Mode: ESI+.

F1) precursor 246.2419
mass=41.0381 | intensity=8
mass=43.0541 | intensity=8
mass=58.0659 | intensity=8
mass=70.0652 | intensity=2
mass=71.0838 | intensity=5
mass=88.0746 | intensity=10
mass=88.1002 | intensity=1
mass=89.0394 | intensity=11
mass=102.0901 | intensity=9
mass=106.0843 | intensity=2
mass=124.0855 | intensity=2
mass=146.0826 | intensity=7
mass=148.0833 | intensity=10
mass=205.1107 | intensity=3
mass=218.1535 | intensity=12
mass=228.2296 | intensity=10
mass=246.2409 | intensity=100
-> The ion is C14H32NO2+. Retention time: 115.2 min.

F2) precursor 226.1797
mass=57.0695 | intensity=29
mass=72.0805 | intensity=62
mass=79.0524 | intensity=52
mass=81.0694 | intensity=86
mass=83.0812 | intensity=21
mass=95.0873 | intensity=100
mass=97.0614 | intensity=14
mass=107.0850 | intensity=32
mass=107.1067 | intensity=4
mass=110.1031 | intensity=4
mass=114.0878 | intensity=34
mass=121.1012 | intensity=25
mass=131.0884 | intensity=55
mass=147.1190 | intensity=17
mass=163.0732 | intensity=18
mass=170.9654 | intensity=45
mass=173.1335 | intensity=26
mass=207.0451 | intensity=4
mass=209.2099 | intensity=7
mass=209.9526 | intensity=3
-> Ion formula probably C13H24NO2+. Some main peaks are unassigned, so the spectrum may be mixed. Retention time: 114.9 min.

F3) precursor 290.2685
mass=43.0194 | intensity=7
mass=43.0545 | intensity=46 | annotation=C3H7+
mass=44.0497 | intensity=8 | annotation=C2H6N+
mass=56.0491 | intensity=27 | annotation=C3H6N+
mass=57.0708 | intensity=22 | annotation=C4H9+
mass=58.0648 | intensity=45 | annotation=C3H8N+
mass=71.0496 | intensity=11 | annotation=C4H7O+
mass=71.0841 | intensity=6
mass=74.0584 | intensity=13
mass=86.0615 | intensity=4
mass=88.0762 | intensity=28 | annotation=C4H10NO+
mass=122.0788 | intensity=14
mass=148.0788 | intensity=9
mass=172.9514 | intensity=5
mass=199.2227 | intensity=2
mass=210.2217 | intensity=6 | annotation=C14H28N+ (C2H8O3 lost)
mass=213.1124 | intensity=11
mass=216.9778 | intensity=9
mass=242.2473 | intensity=100 | annotation=C15H32NO+ (CH4O2 lost)
mass=243.2466 | intensity=6
mass=245.1307 | intensity=19
mass=273.2626 | intensity=7
mass=290.2696 | intensity=90 | annotation=precursor
-> [M+H]+ of C16H35NO3; a weak lead is N,N-bis(2-hydroxyethyl)dodecan-1-amine oxide, CCCCCCCCCCCC[N+]([O-])(CCO)CCO or something close to it. Likely class: Organonitrogen compounds. Retention time: 115.6 min.
Ranked candidates for C16H35NO3 [M+H]+: N,N-bis(2-hydroxyethyl)dodecan-1-amine oxide, CCCCCCCCCCCC[N+]([O-])(CCO)CCO (0.52) | something else (0.48)

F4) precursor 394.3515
mass=45.0335 | intensity=78 | annotation=C2H5O+
mass=45.0457 | intensity=66
mass=60.0623 | intensity=13
mass=80.9519 | intensity=21
mass=89.0604 | intensity=100
mass=107.0702 | intensity=50 | annotation=C4H11O3+
mass=133.0802 | intensity=14
mass=134.0879 | intensity=9
mass=177.1098 | intensity=12
mass=195.1244 | intensity=20
mass=199.1335 | intensity=10 | annotation=C11H19O3+ (C10H29NO2 lost)
mass=219.0612 | intensity=9
mass=281.0482 | intensity=13
mass=323.7586 | intensity=7
mass=367.9464 | intensity=11
-> Ion C21H48NO5+, likely [M+NH4]+ of C21H44O5; structure open. Likely class: Organooxygen compounds. A better scan would help confirm this. Retention time: 115.1 min.
Ranked candidates for C21H44O5 [M+NH4]+: 2-[2-[2-(2-tridecoxyethoxy)ethoxy]ethoxy]ethanol, CCCCCCCCCCCCCOCCOCCOCCOCCO (0.12) | 2-[2-[2-(2-tridecan-7-yloxyethoxy)ethoxy]ethoxy]ethanol, CCCCCCC(CCCCCC)OCCOCCOCCOCCO (0.06) | CCCCCCCCCCCC(C)OCCOCCOCCOCCO (in silico) (0.04) | something else (0.78)

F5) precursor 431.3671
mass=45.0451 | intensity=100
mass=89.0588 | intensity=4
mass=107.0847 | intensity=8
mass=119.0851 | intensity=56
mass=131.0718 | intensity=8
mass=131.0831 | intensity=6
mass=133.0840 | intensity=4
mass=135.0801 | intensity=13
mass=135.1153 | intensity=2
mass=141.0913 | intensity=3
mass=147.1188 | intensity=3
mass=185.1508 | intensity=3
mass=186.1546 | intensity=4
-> Small ions: 119.0851 C9H11+, 107.0847 C8H11+. Retention time: 115.6 min.

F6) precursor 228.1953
mass=55.0544 | intensity=13 | annotation=C4H7+ (C9H19NO2 lost)
mass=57.0688 | intensity=7
mass=60.0826 | intensity=31
mass=67.0555 | intensity=8
mass=69.0691 | intensity=51 | annotation=C5H9+ (C8H17NO2 lost)
mass=70.0650 | intensity=35 | annotation=C4H8N+ (C9H18O2 lost)
mass=71.0830 | intensity=12
mass=72.0448 | intensity=3
mass=83.0827 | intensity=11
mass=85.1008 | intensity=19 | annotation=C6H13+ (C7H13NO2 lost)
mass=91.0532 | intensity=21 | annotation=C7H7+ (C6H19NO2 lost)
mass=95.0861 | intensity=100 | annotation=C7H11+ (C6H15NO2 lost)
mass=97.0618 | intensity=8
mass=97.0998 | intensity=22
mass=110.1051 | intensity=22
mass=110.1263 | intensity=4
mass=119.0821 | intensity=9
mass=133.1033 | intensity=3
mass=161.0013 | intensity=3
mass=183.1461 | intensity=3
mass=208.0313 | intensity=16
mass=210.1769 | intensity=8
-> Ion C13H26NO2+, likely [M+H]+ of C13H25NO2; structure open. Retention time: 114.9 min.

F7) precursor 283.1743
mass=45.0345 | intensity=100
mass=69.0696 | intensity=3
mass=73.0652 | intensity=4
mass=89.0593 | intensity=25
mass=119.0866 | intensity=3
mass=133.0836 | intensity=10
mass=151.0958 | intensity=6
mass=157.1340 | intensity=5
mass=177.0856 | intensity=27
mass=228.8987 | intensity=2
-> Ion formula probably C12H27O7+. This ion alone may not settle the call. Retention time: 115.2 min.

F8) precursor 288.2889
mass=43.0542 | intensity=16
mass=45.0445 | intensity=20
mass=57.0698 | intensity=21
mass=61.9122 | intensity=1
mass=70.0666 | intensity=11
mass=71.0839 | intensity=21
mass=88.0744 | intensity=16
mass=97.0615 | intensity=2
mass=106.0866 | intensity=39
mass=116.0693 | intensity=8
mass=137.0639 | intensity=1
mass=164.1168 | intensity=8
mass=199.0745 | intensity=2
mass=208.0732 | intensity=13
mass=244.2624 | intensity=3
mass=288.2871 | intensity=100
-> Small ions: 106.0866 C4H12NO2+, 57.0698 C4H9+, 43.0542 C3H7+. Retention time: 115.3 min.

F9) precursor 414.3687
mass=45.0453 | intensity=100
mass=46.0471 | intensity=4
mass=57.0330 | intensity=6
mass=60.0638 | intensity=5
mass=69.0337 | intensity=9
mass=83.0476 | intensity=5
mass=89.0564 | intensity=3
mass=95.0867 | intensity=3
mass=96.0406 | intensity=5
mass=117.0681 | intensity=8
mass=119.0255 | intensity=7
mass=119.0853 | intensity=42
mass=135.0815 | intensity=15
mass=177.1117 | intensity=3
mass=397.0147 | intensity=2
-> Small ions: 119.0853 C9H11+, 69.0337 C4H5O+, 57.0330 C3H5O+. Formula candidates: C23H48N3O3+ (55% of fragment height). Retention time: 115.0 min.

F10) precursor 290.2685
mass=43.0538 | intensity=3 | annotation=C3H7+
mass=56.0485 | intensity=2
mass=57.0707 | intensity=4 | annotation=C4H9+
mass=71.0856 | intensity=3 | annotation=C5H11+
mass=74.0591 | intensity=17 | annotation=C3H8NO+
mass=84.0545 | intensity=6
mass=85.1025 | intensity=2
mass=88.0753 | intensity=13 | annotation=C4H10NO+
mass=100.1107 | intensity=3
mass=118.0842 | intensity=9
mass=122.0799 | intensity=29
mass=123.0861 | intensity=1
mass=172.9500 | intensity=7
mass=190.0967 | intensity=2
mass=228.2308 | intensity=6 | annotation=C14H30NO+ (C2H6O2 lost)
mass=242.2465 | intensity=52 | annotation=C15H32NO+ (CH4O2 lost)
mass=243.0509 | intensity=3
mass=243.2504 | intensity=4
mass=244.7355 | intensity=1
mass=272.2527 | intensity=11
mass=290.2677 | intensity=100 | annotation=precursor
-> The ion is C16H36NO3+. Likely class: Organonitrogen compounds. A better scan would help confirm this. Retention time: 115.0 min.
Ranked candidates for C16H35NO3 [M+H]+: N,N-bis(2-hydroxyethyl)dodecan-1-amine oxide, CCCCCCCCCCCC[N+]([O-])(CCO)CCO (0.49) | something else (0.51)

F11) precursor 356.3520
mass=57.0713 | intensity=4
mass=59.0495 | intensity=13 | annotation=C3H7O+
mass=72.0444 | intensity=4 | annotation=C3H6NO+
mass=81.0691 | intensity=3 | annotation=C6H9+
mass=89.0595 | intensity=2
mass=106.0866 | intensity=26 | annotation=C4H12NO2+
mass=106.1239 | intensity=1
mass=106.9634 | intensity=3
mass=107.0866 | intensity=2
mass=107.0966 | intensity=2
mass=123.1151 | intensity=8
mass=178.1003 | intensity=4
mass=287.8950 | intensity=18
mass=312.8966 | intensity=1
mass=338.3323 | intensity=1
mass=339.3343 | intensity=3
mass=356.3513 | intensity=100 | annotation=precursor
-> Ion formula probably C22H46NO2+. Retention time: 115.3 min.
Ranked candidates for C22H42O2 [M+NH4]+: octadec-9-enyl butanoate, CCCCCCCCC=CCCCCCCCCOC(=O)CCC (0.13) | [(Z)-icos-15-enyl] acetate, CCCCC=CCCCCCCCCCCCCCCOC(C)=O (0.09) | octadec-11-enyl butanoate, CCCCCCC=CCCCCCCCCCCOC(=O)CCC (0.07) | 7Z-Octadecenyl isobutyrate, CCCCCCCCCCC=CCCCCCCOC(=O)C(C)C (0.06) | something else (0.65)

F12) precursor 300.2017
mass=43.0180 | intensity=14 | annotation=C2H3O+
mass=45.0344 | intensity=83 | annotation=C2H5O+
mass=89.0596 | intensity=100 | annotation=C4H9O2+ (piece *CCOCCO)
mass=97.0632 | intensity=13
mass=102.0551 | intensity=14
mass=133.0868 | intensity=15 | annotation=C6H13O3+ (piece *CCOCCOCCO)
mass=135.1139 | intensity=5
mass=138.0888 | intensity=5
mass=149.0816 | intensity=7 | annotation=C6H13O4+ (piece *OCCOCCOCCO)
mass=150.0980 | intensity=17
mass=160.1161 | intensity=14
mass=195.1201 | intensity=3
mass=210.1839 | intensity=29
mass=238.1782 | intensity=9
mass=255.2091 | intensity=8
-> Likely Hexaethylene glycol, OCCOCCOCCOCCOCCOCCO (C12H26O7, [M+NH4]+). Likely class: Organooxygen compounds. Retention time: 115.4 min.
Ranked candidates for C12H26O7 [M+NH4]+: Hexaethylene glycol, OCCOCCOCCOCCOCCOCCO (0.86) | something else (0.14)

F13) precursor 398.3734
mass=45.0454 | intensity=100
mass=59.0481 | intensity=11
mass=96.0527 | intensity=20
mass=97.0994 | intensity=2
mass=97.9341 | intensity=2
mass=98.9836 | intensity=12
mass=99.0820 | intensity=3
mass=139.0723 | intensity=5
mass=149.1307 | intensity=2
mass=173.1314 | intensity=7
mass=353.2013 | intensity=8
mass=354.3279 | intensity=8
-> Small ions: 59.0481 C3H7O+. Formula candidates: C23H48N3O2+ (38% of fragment height). Retention time: 115.1 min.

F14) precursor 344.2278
mass=45.0341 | intensity=100 | annotation=C2H5O+
mass=45.0440 | intensity=41
mass=46.0370 | intensity=9
mass=58.0640 | intensity=8
mass=67.0524 | intensity=7
mass=71.0851 | intensity=15 | annotation=C5H11+
mass=84.0419 | intensity=2
mass=87.0458 | intensity=3
mass=89.0595 | intensity=96 | annotation=C4H9O2+ (piece *CCOCCO)
mass=115.0553 | intensity=3
mass=133.0848 | intensity=46 | annotation=C6H13O3+ (piece *CCOCCOCCO)
mass=137.1312 | intensity=12
mass=177.1131 | intensity=15
mass=227.2101 | intensity=5
mass=238.1729 | intensity=5
mass=239.1414 | intensity=4
mass=272.2359 | intensity=9
mass=287.8938 | intensity=17
mass=328.1985 | intensity=6
-> Likely heptaethylene glycol, OCCOCCOCCOCCOCCOCCOCCO (C14H30O8, [M+NH4]+). Likely class: Organooxygen compounds. A better scan would help confirm this. Retention time: 115.4 min.
Ranked candidates for C14H30O8 [M+NH4]+: heptaethylene glycol, OCCOCCOCCOCCOCCOCCOCCO (0.83) | something else (0.17)

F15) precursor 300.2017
mass=43.0183 | intensity=11 | annotation=C2H3O+
mass=45.0338 | intensity=40 | annotation=C2H5O+
mass=57.0683 | intensity=3
mass=72.0447 | intensity=2
mass=88.0466 | intensity=3
mass=89.0599 | intensity=100 | annotation=C4H9O2+ (piece *CCOCCO)
mass=115.0578 | intensity=5
mass=124.0837 | intensity=4
mass=133.0846 | intensity=10
mass=177.1099 | intensity=5
mass=210.1804 | intensity=4
mass=250.2611 | intensity=2
mass=283.1740 | intensity=4
-> Likely Hexaethylene glycol, OCCOCCOCCOCCOCCOCCO (C12H26O7, [M+NH4]+). Retention time: 114.8 min.
Ranked candidates for C12H26O7 [M+NH4]+: Hexaethylene glycol, OCCOCCOCCOCCOCCOCCO (0.89) | something else (0.11)

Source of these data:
Sample origin: Homo sapiens
Mass spectrometer: 6545 Q-TOF LC/MS
Sample: dose: 8 uL injection
Dataset: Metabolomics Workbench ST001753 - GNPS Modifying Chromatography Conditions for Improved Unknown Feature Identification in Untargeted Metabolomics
